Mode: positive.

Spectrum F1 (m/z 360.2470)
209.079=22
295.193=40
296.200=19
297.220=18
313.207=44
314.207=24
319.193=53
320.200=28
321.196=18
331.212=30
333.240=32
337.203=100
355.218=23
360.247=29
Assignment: Losses from the precursor: C2H6O to 314.207. It comes off at 11.4 min.

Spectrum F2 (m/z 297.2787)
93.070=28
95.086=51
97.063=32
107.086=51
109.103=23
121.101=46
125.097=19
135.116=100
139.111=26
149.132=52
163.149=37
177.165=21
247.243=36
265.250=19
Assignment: Tentatively the lipid FA 18:1 methyl ester (C19H36O2, [M+H]+). It comes off at 12.8 min.
Fragment ions: 93.070: C7H9+ | 95.086: C7H11+ | 107.086: C8H11+ | 121.101: C9H13+ | 125.097: C8H13O+ | 135.116: C10H15+ | 139.111: C9H15O+ | 149.132: C11H17+ | 163.149: C12H19+ | 247.243: C18H31+ loss of CH6O2 | 265.250: C18H33O+ loss of CH4O

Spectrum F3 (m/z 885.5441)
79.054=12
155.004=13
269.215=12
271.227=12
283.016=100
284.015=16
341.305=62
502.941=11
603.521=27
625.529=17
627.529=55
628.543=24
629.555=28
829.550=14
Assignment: Tentatively the lipid PI 36:2 (C45H83O13P, [M+Na]+). It comes off at 13.1 min.
Fragment ions: 79.054: C6H7+ | 271.227: C16H31O3+ | 341.305: C21H41O3+ | 829.550: C43H83NaO11P+ loss of C2O2

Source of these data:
Species: Mus musculus
MS platform: maXis
Preparation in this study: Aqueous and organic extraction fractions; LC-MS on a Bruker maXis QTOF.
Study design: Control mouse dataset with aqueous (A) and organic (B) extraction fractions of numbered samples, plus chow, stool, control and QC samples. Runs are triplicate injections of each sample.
Run details: extract: aqueous
Data set: Mouse dataset
